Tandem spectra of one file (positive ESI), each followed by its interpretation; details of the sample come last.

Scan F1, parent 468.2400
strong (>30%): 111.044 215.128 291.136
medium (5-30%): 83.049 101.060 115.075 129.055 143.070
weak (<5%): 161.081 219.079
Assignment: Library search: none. No formula scored well. By mass alone: 143.070 C7H11O3+, 129.055 C6H9O3+, 115.075 C6H11O2+, 111.044 C6H7O2+, 101.060 C5H9O2+, 83.049 C5H7O+. tR 10.3 min.

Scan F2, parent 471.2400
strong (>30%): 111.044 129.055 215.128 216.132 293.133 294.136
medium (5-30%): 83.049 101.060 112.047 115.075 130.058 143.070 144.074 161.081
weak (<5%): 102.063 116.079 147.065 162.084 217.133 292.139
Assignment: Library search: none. No formula scored well. By mass alone: 161.081 C7H13O4+, 143.070 C7H11O3+, 129.055 C6H9O3+, 115.075 C6H11O2+, 111.044 C6H7O2+, 101.060 C5H9O2+, 83.049 C5H7O+. tR 10.3 min.

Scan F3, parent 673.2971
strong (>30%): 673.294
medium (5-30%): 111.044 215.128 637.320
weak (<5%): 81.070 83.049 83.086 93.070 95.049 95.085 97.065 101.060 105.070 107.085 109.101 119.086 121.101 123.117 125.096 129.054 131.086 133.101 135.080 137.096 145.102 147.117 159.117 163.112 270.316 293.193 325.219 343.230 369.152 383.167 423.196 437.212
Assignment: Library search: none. No formula scored well. Losses from the precursor: HCl to 637.320. By mass alone: 163.112 C11H15O+, 159.117 C12H15+, 147.117 C11H15+, 145.102 C11H13+, 137.096 C9H13O+, 135.080 C9H11O+, 133.101 C10H13+, 131.086 C10H11+, 129.054 C6H9O3+, 125.096 C8H13O+, 123.117 C9H15+, 121.101 C9H13+, 119.086 C9H11+, 111.044 C6H7O2+, 109.101 C8H13+, 107.085 C8H11+, 105.070 C8H9+, 101.060 C5H9O2+, 97.065 C6H9O+, 95.085 C7H11+, 95.049 C6H7O+, 93.070 C7H9+, 83.086 C6H11+, 83.049 C5H7O+, 81.070 C6H9+. tR 10.6 min.

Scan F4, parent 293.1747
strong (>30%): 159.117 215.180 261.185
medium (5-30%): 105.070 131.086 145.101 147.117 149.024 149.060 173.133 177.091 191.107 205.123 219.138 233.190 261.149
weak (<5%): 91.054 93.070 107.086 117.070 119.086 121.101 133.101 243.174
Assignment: Composition C17H25O4+; not identified further. Confidence 1.00. tR 10.5 min.
Fragment ions: m/z 261.149 C16H21O3+ loss of CH4O; m/z 219.138 C14H19O2+ loss of C3H6O2; m/z 215.180 C16H23+ loss of CH2O4; m/z 205.123 C13H17O2+ loss of C4H8O2; m/z 191.107 C12H15O2+ loss of C5H10O2; m/z 177.091 C11H13O2+ loss of C6H12O2; m/z 173.133 C13H17+ loss of C4H8O4; m/z 159.117 C12H15+ loss of C5H10O4; m/z 149.060 C9H9O2+ loss of C8H16O2; m/z 149.024 C8H5O3+ loss of C9H20O; m/z 147.117 C11H15+ loss of C6H10O4; m/z 145.101 C11H13+ loss of C6H12O4; m/z 133.101 C10H13+ loss of C7H12O4; m/z 131.086 C10H11+ loss of C7H14O4; m/z 107.086 C8H11+ loss of C9H14O4; m/z 105.070 C8H9+ loss of C9H16O4; m/z 91.054 C7H7+

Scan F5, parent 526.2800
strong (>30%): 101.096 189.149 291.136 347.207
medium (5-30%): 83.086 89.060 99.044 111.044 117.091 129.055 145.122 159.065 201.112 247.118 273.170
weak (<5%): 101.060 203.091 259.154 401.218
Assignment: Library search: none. Candidate ion formulas, none certain: C30H40NO7+ (91% of fragment height). Assuming C30H40NO7+: fragment formulas: 347.207 C17H31O7+, 273.170 C14H25O5+, 247.118 C11H19O6+, 201.112 C10H17O4+, 189.149 C10H21O3+, 159.065 C7H11O4+, 145.122 C8H17O2+, 129.055 C6H9O3+, 117.091 C6H13O2+, 111.044 C6H7O2+, 101.096 C6H13O+, 99.044 C5H7O2+, 83.086 C6H11+. tR 10.1 min.

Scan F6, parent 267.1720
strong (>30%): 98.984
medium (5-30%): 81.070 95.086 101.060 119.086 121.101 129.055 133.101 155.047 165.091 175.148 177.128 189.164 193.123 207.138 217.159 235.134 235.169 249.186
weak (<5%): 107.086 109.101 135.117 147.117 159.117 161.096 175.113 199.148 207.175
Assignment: Ion C12H28O4P+, likely [M+H]+ of C12H27O4P; structure open. tR 10.2 min.

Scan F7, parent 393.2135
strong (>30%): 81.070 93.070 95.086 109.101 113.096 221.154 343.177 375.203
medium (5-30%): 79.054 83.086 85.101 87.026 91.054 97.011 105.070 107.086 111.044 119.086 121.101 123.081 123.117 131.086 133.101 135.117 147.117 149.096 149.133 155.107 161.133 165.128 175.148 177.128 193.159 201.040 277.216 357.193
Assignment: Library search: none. Candidate ion formulas, none certain: C19H29N4O5+ (96% of fragment height). If right, neutral C19H28N4O5, [M+H]+. Assuming C19H29N4O5+: assigned ions: 375.203 C19H27N4O4+, 357.193 C19H25N4O3+, 343.177 C18H23N4O3+, 221.154 C14H21O2+, 201.040 C9H5N4O2+, 193.159 C13H21O+, 177.128 C12H17O+, 175.148 C13H19+, 165.128 C11H17O+, 161.133 C12H17+, 155.107 C9H15O2+, 149.133 C11H17+, 149.096 C10H13O+, 147.117 C11H15+, 135.117 C10H15+, 133.101 C10H13+, 131.086 C10H11+, 123.117 C9H15+, 123.081 C8H11O+, 121.101 C9H13+, 119.086 C9H11+, 113.096 C7H13O+, 111.044 C6H7O2+, 109.101 C8H13+, 107.086 C8H11+, 105.070 C8H9+, 95.086 C7H11+, 93.070 C7H9+, 91.054 C7H7+, 85.101 C6H13+, 83.086 C6H11+, 81.070 C6H9+, 79.054 C6H7+. Losses from the precursor: H2O to 375.203, 2 H2O to 357.193. tR 10.2 min.

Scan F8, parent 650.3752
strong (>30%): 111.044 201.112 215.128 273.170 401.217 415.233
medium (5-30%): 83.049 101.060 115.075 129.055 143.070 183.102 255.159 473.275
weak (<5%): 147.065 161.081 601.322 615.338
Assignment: Ion C31H56NO13+, likely [M+NH4]+ of C31H52O13; structure open. Confidence 0.87. tR 10.1 min.
Fragment ions: m/z 473.275 C24H41O9+ loss of C7H15NO4; m/z 415.233 C21H35O8+; m/z 401.217 C20H33O8+; m/z 273.170 C14H25O5+; m/z 255.159 C14H23O4+; m/z 215.128 C11H19O4+; m/z 201.112 C10H17O4+; m/z 183.102 C10H15O3+; m/z 161.081 C7H13O4+; m/z 143.070 C7H11O3+; m/z 129.055 C6H9O3+; m/z 115.075 C6H11O2+; m/z 111.044 C6H7O2+; m/z 101.060 C5H9O2+; m/z 83.049 C5H7O+

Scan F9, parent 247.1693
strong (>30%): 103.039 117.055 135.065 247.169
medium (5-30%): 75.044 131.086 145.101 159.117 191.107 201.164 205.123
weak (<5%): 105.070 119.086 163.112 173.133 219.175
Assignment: Composition C16H23O2+; not identified further. This scan alone may not settle the call. Some main peaks are unassigned, so the spectrum may be mixed. tR 10.3 min.

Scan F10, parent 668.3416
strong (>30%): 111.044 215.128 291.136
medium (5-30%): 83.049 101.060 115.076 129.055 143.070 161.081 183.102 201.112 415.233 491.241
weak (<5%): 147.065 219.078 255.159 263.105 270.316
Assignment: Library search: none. Candidate ion formulas, none certain: C30H55NO13P+ (98% of fragment height); C35H51NNaO10+ (98% of fragment height). By mass alone: 161.081 C7H13O4+, 143.070 C7H11O3+, 129.055 C6H9O3+, 115.076 C6H11O2+, 111.044 C6H7O2+, 101.060 C5H9O2+, 83.049 C5H7O+. tR 10.6 min.

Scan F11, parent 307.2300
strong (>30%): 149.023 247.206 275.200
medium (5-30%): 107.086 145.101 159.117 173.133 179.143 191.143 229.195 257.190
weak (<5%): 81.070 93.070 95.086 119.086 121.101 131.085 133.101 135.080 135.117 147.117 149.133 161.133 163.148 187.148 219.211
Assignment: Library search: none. No formula scored well. By mass alone: 107.086 C8H11+. tR 10.7 min.

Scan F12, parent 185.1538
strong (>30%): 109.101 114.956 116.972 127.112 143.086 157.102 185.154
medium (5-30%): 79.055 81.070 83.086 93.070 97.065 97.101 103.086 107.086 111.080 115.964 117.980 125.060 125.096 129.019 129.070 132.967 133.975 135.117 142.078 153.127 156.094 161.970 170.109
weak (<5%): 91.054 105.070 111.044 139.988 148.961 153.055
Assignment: Ion C11H21O2+, likely [M+H]+ of C11H20O2; structure open. tR 10.7 min.

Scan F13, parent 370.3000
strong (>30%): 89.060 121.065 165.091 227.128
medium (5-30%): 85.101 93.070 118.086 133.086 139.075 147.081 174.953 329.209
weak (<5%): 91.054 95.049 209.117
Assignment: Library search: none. No formula scored well. By mass alone: 165.091 C10H13O2+, 139.075 C8H11O2+, 133.086 C6H13O3+, 121.065 C8H9O+, 118.086 C5H12NO2+, 93.070 C7H9+, 89.060 C4H9O2+, 85.101 C6H13+. tR 10.7 min.

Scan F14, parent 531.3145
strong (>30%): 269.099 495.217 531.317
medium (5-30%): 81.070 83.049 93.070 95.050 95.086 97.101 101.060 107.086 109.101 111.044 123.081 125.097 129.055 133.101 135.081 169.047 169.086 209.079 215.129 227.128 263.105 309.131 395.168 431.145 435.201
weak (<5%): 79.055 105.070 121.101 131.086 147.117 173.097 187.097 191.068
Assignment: Composition C25H48NaO10+; not identified further. Another ion of the same compound would help confirm this. tR 10.1 min.

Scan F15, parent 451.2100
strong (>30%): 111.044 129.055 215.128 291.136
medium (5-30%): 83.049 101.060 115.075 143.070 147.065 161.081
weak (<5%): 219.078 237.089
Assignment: Tentative composition C21H36ClO8+. Another ion of the same compound would help confirm this. Confidence 0.65. tR 10.3 min.
Fragment ions: m/z 291.136 C14H24ClO4+ loss of C7H12O4; m/z 215.128 C11H19O4+; m/z 161.081 C7H13O4+; m/z 147.065 C6H11O4+; m/z 143.070 C7H11O3+; m/z 129.055 C6H9O3+; m/z 115.075 C6H11O2+; m/z 111.044 C6H7O2+; m/z 101.060 C5H9O2+; m/z 83.049 C5H7O+

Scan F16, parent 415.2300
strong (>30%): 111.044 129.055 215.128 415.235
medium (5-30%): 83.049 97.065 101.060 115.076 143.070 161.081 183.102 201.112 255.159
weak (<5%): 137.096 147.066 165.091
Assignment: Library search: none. Candidate ion formulas, none certain: C19H36NaO8+ (100% of fragment height). By mass alone: 161.081 C7H13O4+, 143.070 C7H11O3+, 129.055 C6H9O3+, 115.076 C6H11O2+, 111.044 C6H7O2+, 101.060 C5H9O2+, 97.065 C6H9O+, 83.049 C5H7O+. tR 10.3 min.

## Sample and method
Source given for the study: environmental samples
Mass spectrometer: Q Exactive
Study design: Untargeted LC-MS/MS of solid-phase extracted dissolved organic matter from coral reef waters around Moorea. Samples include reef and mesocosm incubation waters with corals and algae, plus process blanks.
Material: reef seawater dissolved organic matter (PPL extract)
Extract: solid-phase extraction (PPL)
Setting: coral reef, Moorea
Title: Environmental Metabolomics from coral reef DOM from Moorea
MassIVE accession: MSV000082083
